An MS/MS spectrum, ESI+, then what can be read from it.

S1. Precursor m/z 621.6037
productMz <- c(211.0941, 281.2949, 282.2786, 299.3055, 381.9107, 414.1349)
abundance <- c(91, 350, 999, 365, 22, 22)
No annotation. Retention time: 9.2 min.

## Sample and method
Listed for the study as a whole: Homo sapiens, Felis catus
MS platform: qExactive
Preparation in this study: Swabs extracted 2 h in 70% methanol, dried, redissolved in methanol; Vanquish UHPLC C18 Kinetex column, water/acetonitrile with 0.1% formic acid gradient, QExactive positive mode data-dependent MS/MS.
Extract: 70% methanol swab extract
Method: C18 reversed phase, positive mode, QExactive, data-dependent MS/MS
Data set: Fermentation Festival Samples GNPS
MassIVE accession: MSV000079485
